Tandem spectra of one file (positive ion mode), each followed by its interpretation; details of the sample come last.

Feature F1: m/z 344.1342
> 85.0285[19] <C4H5O2+>
> 97.0285[18] <C5H5O2+>
> 107.0492[14] <C7H7O+>
> 119.0494[14] <C8H7O+>
> 123.0443[27] <C7H7O2+>
> 127.0393[13] <C6H7O3+>
> 136.0761[64] <C8H10NO+>
> 144.0658[10] <C6H10NO3+>
> 147.0443[22] <C9H7O2+>
> 148.0759[26] <C9H10NO+>
> 165.0548[100] <C9H9O3+>
> 166.0581[10]
> 178.0865[26] <C10H12NO2+>
> 182.0816[76] <C9H12NO3+>
> 194.0817[12] <C10H12NO3+>
> 224.0918[24] <C11H14NO4+>
> 226.0451[11]
> 280.1180[44] <C14H18NO5+>
> 308.1129[62] <C15H18NO6+>
> 309.1164[11]
> 326.1235[65] <C15H20NO7+>
> 327.1270[12]
What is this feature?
[M+H]+ of C15H21NO8; probably N-Fructosyl tyrosine, O=C(O)C(Cc1ccc(O)cc1)NCC1(O)OC(CO)C(O)C1O or a near isomer. Likely class: Carboxylic acids and derivatives. (p = 0.80). RT 0.4 min.
Ranked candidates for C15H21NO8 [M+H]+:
- 0.18 N-(1-deoxy-fructopyranos-1-yl)-tyrosine betaine, O=C(O)C(Cc1ccc(O)cc1)NCC1(O)OCC(O)C(O)C1O
- 0.17 N-Fructosyl tyrosine, O=C(O)C(Cc1ccc(O)cc1)NCC1(O)OC(CO)C(O)C1O
- 0.03 O=C(O)C(Cc1ccc(O)cc1)NCC(=O)C(O)C(O)C(O)CO
- 0.62 not listed

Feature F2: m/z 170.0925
> 83.0605[5] <C4H7N2+>
> 95.0605[2]
> 96.0682[39]
> 97.0761[11] <C5H9N2+>
> 98.0350[3]
> 100.1121[8]
> 109.0762[60] <C6H9N2+>
> 110.0794[4]
> 114.0551[5] <C5H8NO2+>
> 123.0555[4] <C6H7N2O+>
> 124.0872[70] <C6H10N3+>
> 125.0712[16] <C6H9N2O+>
> 125.0906[5]
> 126.0301[15] <C4H4N3O2+>
> 126.1029[23] <C6H12N3+>
> 127.0334[3]
> 141.0410[25]
> 142.0443[4]
> 151.0479[4]
> 152.0092[8]
> 153.0661[3] <C7H9N2O2+>
> 170.0925[100] <C7H12N3O2+ (precursor)>
What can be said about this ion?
[M+H]+ of C7H11N3O2; best candidate, uncertain: 1-Methyl-L-histidine, Cn1cnc(CC(N)C(=O)O)c1. (p = 0.51). RT 0.3 min.
Ranked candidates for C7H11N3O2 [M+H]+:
- 0.51 1-Methyl-L-histidine, Cn1cnc(CC(N)C(=O)O)c1
- 0.28 3-methylhistidine, Cn1cncc1CC(N)C(=O)O
- 0.21 not listed

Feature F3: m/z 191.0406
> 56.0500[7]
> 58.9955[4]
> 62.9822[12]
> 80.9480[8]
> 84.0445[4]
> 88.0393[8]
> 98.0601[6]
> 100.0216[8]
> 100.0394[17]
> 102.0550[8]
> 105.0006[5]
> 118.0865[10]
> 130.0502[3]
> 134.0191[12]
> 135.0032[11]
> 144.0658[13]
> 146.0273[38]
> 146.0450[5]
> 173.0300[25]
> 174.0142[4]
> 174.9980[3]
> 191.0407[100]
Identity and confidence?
Mass differences fit NH3 to 174.0142, H2O to 173.0300. Low-mass fragments fit 146.0450 C5H8NO4+. No formula scored well. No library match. RT 0.3 min.

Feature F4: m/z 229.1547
> 58.0656[2] <C3H8N+>
> 60.0812[5] <C3H10N+>
> 70.0655[17] <C4H8N+>
> 71.0688[1]
> 80.9480[1]
> 87.9771[1]
> 100.0757[2] <C5H10NO+>
> 114.0552[1] <C5H8NO2+>
> 114.0664[2]
> 116.0707[1]
> 118.0864[1] <C5H12NO2+>
> 124.0759[1] <C7H10NO+>
> 126.0916[1]
> 127.0327[1]
> 132.0658[3] <C5H10NO3+>
> 142.0866[15] <C7H12NO2+>
> 143.0900[1]
> 162.0503[1]
> 169.0359[1]
> 170.0813[1] <C8H12NO3+>
> 186.1066[1]
> 229.1548[100] <C11H21N2O3+ (precursor)>
What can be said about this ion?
[M]+ of C11H21N2O3; best candidate, uncertain: Tmap, CC(C(=O)N1CCCC1C(=O)[O-])[N+](C)(C)C. Likely class: Carboxylic acids and derivatives. (p = 0.69). RT 0.3 min.
Ranked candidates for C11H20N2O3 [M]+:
- 0.69 Tmap, CC(C(=O)N1CCCC1C(=O)[O-])[N+](C)(C)C
- 0.31 not listed

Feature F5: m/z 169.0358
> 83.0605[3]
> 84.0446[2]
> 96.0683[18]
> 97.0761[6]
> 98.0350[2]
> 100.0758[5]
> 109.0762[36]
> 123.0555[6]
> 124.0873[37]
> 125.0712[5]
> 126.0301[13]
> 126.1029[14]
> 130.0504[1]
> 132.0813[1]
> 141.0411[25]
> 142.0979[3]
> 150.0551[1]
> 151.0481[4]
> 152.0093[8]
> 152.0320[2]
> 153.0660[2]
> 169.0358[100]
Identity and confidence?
The ion is C5H5N4O3+. This scan alone may not settle the call. RT 0.4 min.

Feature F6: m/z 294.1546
> 70.0654[11] <C4H8N+>
> 85.0285[12] <C4H5O2+>
> 86.0965[25] <C5H12N+>
> 88.0393[27] <C3H6NO2+>
> 97.0285[12] <C5H5O2+>
> 104.0529[13]
> 114.0664[12]
> 116.0707[22] <C5H10NO2+>
> 126.8955[21]
> 127.0394[16] <C6H7O3+>
> 132.1022[15] <C6H14NO2+>
> 133.0320[23]
> 133.0610[20]
> 150.0588[14]
> 154.9693[27]
> 159.0278[100]
> 212.1286[11] <C11H18NO3+>
> 230.0845[12]
> 230.1388[41] <C11H20NO4+>
> 258.1338[34] <C12H20NO5+>
> 276.0901[41]
> 276.1442[57] <C12H22NO6+>
What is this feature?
The ion is C12H24NO7+. This scan alone may not settle the call. (p = 0.97). RT 0.3 min.

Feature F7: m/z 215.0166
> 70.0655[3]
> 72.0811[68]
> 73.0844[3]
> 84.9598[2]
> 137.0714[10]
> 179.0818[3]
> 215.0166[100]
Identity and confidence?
The ion is C6H8NaO7+. RT 0.3 min.

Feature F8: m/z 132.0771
> 69.0702[3]
> 70.0654[7]
> 74.0239[3]
> 86.0602[6]
> 86.0965[68]
> 87.0554[5] <C3H7N2O+>
> 87.0999[4]
> 90.0550[100] <C3H8NO2+>
> 91.0583[4]
> 116.0708[4]
> 132.0771[64] <C4H10N3O2+ (precursor)>
Identity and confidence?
Likely Creatine, CN(CC(=O)O)C(=N)N (C4H9N3O2, [M+H]+). Likely class: Carboxylic acids and derivatives. (p = 0.89). RT 0.3 min.
Ranked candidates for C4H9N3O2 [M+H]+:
- 0.89 Creatine, CN(CC(=O)O)C(=N)N
- 0.11 not listed

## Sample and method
Sample origin: Homo sapiens
Mass spectrometer: Q Exactive
Study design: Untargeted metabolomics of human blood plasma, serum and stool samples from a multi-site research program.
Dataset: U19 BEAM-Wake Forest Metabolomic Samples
